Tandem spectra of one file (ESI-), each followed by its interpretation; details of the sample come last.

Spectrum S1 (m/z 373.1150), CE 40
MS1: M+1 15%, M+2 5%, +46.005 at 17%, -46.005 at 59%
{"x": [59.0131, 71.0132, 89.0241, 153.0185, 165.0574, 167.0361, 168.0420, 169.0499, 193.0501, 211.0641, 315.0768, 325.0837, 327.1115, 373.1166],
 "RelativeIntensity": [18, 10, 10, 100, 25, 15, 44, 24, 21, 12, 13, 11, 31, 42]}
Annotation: Ion formula probably C16H21O10-. (p = 0.75). It comes off at 5.0 min.
Peak assignments: 193.0501 C10H9O4- | 169.0499 C8H9O4- | 168.0420 C8H8O4-• | 153.0185 C7H5O4- | 89.0241 C3H5O3- | 71.0132 C3H3O2- | 59.0131 C2H3O2-

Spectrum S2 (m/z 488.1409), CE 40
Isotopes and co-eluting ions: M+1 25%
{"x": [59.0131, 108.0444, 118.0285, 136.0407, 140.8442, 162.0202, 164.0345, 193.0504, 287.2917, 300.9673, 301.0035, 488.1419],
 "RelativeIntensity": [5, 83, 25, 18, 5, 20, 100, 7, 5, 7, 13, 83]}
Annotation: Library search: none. Formula: undetermined. Precursor loses C12H20O10 to 164.0345. It comes off at 5.0 min.

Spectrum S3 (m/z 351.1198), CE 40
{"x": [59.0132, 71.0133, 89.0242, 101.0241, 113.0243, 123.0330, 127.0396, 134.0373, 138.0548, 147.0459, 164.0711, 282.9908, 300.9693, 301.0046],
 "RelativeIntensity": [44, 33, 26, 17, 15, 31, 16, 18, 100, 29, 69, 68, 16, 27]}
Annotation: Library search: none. Formula: undetermined. The spectrum may be mixed. It comes off at 5.0 min.

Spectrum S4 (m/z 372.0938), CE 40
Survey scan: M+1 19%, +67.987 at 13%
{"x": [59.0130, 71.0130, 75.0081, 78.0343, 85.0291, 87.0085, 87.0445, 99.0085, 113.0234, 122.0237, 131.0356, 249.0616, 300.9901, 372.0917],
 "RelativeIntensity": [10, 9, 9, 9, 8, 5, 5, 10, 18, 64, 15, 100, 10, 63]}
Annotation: Ion formula C15H18NO10-; adduct and structure open. It comes off at 5.0 min.

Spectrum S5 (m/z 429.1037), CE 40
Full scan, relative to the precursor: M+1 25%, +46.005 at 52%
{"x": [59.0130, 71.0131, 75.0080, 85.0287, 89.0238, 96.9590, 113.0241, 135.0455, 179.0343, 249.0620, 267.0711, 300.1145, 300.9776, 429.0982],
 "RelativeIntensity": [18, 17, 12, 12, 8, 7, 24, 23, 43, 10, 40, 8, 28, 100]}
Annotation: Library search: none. Formula: undetermined. It comes off at 5.0 min.

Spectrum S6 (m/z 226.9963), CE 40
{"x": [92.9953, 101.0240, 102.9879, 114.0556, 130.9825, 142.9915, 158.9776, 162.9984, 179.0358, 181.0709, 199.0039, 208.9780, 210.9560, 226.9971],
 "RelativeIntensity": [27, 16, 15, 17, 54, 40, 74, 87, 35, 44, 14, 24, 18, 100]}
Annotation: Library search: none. Formula: undetermined. The spectrum may be mixed. It comes off at 5.0 min.

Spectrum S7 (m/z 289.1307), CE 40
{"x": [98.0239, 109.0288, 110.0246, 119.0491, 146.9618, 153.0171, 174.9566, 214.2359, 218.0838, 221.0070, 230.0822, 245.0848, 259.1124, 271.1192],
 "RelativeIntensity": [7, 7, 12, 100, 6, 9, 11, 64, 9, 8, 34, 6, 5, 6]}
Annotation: Ion formula probably C14H17N4O3-. (p = 0.66) The spectrum may be mixed. It comes off at 5.0 min.
Peak assignments: 271.1192 C14H15N4O2- | 119.0491 C8H7O- | 110.0246 C5H4NO2- | 109.0288 C6H5O2- | 98.0239 C4H4NO2-

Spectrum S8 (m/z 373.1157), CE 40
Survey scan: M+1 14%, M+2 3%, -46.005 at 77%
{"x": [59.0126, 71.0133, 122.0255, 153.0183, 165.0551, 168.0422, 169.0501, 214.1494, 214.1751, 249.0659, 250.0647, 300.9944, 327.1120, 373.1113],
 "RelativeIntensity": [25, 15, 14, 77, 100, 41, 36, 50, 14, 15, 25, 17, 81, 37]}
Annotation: Ion formula probably C16H21O10-. (p = 0.75). It comes off at 5.0 min.
Peak assignments: 373.1113 precursor | 169.0501 C8H9O4- | 168.0422 C8H8O4-• | 165.0551 C9H9O3- | 153.0183 C7H5O4- | 71.0133 C3H3O2- | 59.0126 C2H3O2-

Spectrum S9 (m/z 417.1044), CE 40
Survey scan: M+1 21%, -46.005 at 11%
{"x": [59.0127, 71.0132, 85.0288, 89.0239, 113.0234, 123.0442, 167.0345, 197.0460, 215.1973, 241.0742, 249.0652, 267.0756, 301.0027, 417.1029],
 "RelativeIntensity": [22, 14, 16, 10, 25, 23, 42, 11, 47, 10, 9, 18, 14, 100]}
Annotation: Ion formula C17H21O12-; adduct and structure open. (p = 0.95). It comes off at 5.0 min.
Peak assignments: 417.1029 precursor | 167.0345 C8H7O4- | 123.0442 C7H7O2- | 113.0234 C5H5O3- | 89.0239 C3H5O3- | 85.0288 C4H5O2- | 71.0132 C3H3O2- | 59.0127 C2H3O2-

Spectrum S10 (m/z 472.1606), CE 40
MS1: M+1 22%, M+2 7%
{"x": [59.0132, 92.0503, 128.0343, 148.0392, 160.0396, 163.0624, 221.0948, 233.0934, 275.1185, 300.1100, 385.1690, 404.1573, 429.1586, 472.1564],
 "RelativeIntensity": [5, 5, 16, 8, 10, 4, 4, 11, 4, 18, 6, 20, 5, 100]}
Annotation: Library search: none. Formula: undetermined. It comes off at 5.0 min.

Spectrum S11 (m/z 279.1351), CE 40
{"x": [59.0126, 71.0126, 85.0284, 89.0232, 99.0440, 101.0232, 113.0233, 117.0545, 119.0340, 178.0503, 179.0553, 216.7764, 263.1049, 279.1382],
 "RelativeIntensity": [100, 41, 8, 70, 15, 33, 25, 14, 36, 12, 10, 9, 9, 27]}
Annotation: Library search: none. Formula: undetermined. The spectrum may be mixed. It comes off at 5.0 min.

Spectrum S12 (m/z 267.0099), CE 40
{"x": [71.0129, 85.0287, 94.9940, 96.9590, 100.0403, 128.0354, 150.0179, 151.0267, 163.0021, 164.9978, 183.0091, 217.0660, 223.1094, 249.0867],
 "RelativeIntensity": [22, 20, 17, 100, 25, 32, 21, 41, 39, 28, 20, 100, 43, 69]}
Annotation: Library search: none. Formula: undetermined. The spectrum may be mixed. It comes off at 5.0 min.

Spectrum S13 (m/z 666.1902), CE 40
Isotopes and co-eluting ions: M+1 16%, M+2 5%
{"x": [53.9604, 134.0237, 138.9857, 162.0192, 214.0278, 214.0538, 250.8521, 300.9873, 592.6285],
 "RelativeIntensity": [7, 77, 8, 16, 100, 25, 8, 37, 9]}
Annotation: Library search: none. Tentative formulas, best first: C18H42N3O19P2- (score 0.35, explains 81%). It comes off at 5.0 min.

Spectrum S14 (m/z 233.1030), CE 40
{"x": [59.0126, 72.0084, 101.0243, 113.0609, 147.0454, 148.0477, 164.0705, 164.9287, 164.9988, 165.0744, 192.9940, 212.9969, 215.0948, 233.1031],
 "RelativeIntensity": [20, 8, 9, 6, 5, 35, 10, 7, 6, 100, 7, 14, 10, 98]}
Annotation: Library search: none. Formula: undetermined. The spectrum may be mixed. It comes off at 5.0 min.

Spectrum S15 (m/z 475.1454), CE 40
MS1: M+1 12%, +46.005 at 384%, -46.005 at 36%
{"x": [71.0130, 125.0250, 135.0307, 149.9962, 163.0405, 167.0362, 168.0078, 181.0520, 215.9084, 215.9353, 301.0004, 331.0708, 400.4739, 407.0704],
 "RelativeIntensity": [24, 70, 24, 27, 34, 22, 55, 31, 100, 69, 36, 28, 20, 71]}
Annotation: Ion formula probably C20H27O13-. This scan alone may not settle the call. It comes off at 5.0 min.

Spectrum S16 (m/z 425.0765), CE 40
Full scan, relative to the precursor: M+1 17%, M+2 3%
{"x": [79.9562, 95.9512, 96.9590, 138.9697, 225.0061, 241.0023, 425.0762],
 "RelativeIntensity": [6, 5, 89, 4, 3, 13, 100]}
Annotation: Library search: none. Tentative formulas, best first: C16H17N4O8S- (score 0.10, explains 85%). It comes off at 5.0 min.

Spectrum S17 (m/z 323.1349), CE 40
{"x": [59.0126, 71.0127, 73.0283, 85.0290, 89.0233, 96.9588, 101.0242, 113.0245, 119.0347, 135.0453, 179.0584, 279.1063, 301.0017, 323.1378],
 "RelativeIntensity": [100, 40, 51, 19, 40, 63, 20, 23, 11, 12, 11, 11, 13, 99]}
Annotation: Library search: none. Formula: undetermined. The spectrum may be mixed. It comes off at 5.0 min.

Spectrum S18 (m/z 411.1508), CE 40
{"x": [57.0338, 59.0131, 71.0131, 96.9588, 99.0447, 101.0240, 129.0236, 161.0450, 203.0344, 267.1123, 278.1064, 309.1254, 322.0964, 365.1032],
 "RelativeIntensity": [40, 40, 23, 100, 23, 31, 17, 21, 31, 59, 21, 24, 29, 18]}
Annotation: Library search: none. Formula: undetermined. The spectrum may be mixed. It comes off at 5.0 min.

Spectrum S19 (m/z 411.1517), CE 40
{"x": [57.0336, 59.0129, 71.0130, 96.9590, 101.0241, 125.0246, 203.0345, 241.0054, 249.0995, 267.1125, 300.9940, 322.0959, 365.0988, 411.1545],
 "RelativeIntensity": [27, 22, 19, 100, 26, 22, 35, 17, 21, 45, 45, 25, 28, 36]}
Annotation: Ion formula probably C16H27O12-. This scan alone may not settle the call. The spectrum may be mixed. It comes off at 5.0 min.

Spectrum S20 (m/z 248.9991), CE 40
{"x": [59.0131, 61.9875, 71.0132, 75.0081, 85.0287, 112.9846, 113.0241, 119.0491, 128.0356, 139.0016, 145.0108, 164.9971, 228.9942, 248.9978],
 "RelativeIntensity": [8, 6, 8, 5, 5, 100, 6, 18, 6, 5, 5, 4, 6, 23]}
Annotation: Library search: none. Formula: undetermined. The spectrum may be mixed. It comes off at 5.0 min.

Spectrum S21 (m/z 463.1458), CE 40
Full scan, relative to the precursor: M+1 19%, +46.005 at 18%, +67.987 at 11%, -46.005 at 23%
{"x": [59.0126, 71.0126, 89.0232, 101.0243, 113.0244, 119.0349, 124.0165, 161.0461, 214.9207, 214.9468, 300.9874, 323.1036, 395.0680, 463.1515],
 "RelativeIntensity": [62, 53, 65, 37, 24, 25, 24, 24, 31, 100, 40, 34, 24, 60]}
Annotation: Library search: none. Formula: undetermined. It comes off at 5.0 min.

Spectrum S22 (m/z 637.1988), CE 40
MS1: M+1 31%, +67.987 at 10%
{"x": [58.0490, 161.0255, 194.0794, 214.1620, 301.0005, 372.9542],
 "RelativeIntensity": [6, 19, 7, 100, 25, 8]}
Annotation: Ion formula probably C26H37O18-. This ion alone may not settle the call. Much of the strong signal is not assigned to this ion. It comes off at 5.0 min.

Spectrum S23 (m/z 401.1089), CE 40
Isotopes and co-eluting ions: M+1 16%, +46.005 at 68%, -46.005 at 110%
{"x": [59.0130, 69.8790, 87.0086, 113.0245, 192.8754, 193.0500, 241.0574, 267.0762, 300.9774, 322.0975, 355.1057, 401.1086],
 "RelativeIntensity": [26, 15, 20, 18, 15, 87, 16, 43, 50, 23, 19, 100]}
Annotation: Ion formula probably C17H21O11-. It comes off at 5.0 min.

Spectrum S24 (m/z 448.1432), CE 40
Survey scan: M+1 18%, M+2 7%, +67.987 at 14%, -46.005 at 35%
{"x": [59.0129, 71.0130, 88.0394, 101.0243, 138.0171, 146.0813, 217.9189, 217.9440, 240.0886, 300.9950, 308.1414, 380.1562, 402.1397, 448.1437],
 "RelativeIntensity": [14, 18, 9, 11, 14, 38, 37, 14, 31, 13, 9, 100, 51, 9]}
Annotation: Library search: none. Formula: undetermined. It comes off at 5.0 min.

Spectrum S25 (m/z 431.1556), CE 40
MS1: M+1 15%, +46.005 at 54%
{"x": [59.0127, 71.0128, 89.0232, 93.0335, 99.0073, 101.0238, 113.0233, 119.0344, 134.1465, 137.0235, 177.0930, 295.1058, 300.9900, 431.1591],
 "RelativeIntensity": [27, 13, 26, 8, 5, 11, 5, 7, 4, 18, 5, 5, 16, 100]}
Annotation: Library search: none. Formula: undetermined. It comes off at 5.0 min.

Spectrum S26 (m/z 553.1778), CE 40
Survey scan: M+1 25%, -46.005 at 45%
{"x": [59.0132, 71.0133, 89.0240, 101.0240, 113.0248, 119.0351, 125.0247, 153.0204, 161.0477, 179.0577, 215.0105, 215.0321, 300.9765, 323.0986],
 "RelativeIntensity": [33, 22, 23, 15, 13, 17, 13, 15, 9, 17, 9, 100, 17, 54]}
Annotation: Ion formula probably C22H33O16-. This ion alone may not settle the call. It comes off at 5.0 min.

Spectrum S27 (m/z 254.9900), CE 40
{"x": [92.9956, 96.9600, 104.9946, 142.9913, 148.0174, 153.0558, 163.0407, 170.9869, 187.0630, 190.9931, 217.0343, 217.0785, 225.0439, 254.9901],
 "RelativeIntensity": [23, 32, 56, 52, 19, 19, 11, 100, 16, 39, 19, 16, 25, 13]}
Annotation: Ion formula probably C6H2F7O3-. This scan alone may not settle the call. (p = 0.84) The spectrum may be mixed. It comes off at 5.0 min.
Peak assignments: 254.9901 precursor | 190.9931 C5HF6O- | 142.9913 C4F5- | 104.9946 C4F3- | 92.9956 C3F3-

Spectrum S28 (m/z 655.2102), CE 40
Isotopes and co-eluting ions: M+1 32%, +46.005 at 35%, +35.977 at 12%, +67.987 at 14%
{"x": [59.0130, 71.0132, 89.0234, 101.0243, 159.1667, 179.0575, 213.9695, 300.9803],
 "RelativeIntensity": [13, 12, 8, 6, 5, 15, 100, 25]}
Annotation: Ion formula probably C26H39O19-. This scan alone may not settle the call. Much of the strong signal is not assigned to this ion. It comes off at 5.0 min.

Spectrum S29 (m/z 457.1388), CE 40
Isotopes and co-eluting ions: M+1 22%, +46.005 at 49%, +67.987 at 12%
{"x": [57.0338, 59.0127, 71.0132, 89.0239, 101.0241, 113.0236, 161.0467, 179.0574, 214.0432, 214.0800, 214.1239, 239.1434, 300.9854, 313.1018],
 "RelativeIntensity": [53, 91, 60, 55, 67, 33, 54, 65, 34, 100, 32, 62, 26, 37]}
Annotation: Ion C17H29O12S-, likely [M-H]- of C17H30O12S; structure open. (p = 0.75). It comes off at 5.0 min.
Peak assignments: 300.9854 C7H9O11S- | 239.1434 C17H19O- | 214.0800 C14H14S-• | 113.0236 C5H5O3- | 101.0241 C4H5O3- | 89.0239 C3H5O3- | 71.0132 C3H3O2- | 59.0127 C2H3O2- | 57.0338 C3H5O-
Chance of each structure for C17H30O12S [M-H]-: 0.44 CCC(SCC1OC(OC2C(CO)OC(OC)C(O)C2O)C(O)C(O)C1O)C(=O)O | 0.09 CCC(SC1C(O)C(CO)OC(OC2C(CO)OC(OC)C(O)C2O)C1O)C(=O)O | 0.47 something else

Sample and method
Source: Triticum aestivum
Instrument: Thermo Q Exactive HF-X Orbitrap
Preparation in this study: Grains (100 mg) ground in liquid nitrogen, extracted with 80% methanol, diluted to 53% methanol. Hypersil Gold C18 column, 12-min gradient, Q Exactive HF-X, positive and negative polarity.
Method: negative polarity, C18
Material: grain
Strain: Zhoumai 22
Extract: 80% methanol
Sample: chromatography: Reversed phase; Thermo Hypersil GOLD C18 (100 x 2.1mm, 1.9um)
Study: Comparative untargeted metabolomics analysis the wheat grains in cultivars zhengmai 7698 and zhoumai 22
